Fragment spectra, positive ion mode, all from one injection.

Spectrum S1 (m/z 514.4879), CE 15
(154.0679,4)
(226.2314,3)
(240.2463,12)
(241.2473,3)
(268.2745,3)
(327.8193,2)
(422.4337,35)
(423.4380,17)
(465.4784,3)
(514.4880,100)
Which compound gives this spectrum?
Formula candidates: C31H64NO4+ 0.11. It comes off at 172 s.

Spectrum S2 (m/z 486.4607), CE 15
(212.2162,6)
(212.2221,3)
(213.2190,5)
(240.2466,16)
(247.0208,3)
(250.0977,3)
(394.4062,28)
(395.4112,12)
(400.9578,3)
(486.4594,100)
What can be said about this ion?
Formula candidates: C33H60NO+ 0.18. It comes off at 155 s.

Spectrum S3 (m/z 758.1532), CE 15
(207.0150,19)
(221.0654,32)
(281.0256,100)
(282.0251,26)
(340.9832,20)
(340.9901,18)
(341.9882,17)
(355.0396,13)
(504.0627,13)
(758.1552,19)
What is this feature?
No annotation. It comes off at 175 s.

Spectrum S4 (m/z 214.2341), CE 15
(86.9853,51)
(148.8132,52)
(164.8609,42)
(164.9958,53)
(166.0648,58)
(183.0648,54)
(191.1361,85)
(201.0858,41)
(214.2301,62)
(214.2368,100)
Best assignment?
Unassigned. It comes off at 130 s.

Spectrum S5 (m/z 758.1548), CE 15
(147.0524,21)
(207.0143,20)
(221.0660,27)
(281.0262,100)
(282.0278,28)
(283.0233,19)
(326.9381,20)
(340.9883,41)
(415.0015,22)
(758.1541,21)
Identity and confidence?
Formula candidates: C27H37NO22P+ 0.24. It comes off at 196 s.

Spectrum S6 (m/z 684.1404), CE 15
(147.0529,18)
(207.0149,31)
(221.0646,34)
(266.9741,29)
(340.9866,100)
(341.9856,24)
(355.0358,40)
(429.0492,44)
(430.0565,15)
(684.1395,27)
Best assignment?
Formula candidates: C28H30NO19+ 0.39. It comes off at 185 s.

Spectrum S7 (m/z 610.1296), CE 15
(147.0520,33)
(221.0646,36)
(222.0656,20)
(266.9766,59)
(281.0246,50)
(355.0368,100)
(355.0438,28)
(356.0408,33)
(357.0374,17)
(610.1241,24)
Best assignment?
Formula candidates: C27H29ClNO13+ 0.08. It comes off at 211 s.

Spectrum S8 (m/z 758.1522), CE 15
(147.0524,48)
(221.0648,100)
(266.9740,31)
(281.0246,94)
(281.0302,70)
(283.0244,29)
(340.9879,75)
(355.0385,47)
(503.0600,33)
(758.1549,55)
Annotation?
Formula candidates: C27H37NO22P+ 0.24; C34H32NO19+ 0.20; C27H36NO24+ 0.17. It comes off at 102 s.

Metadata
Instrument: Waters SYNAPT G2-S
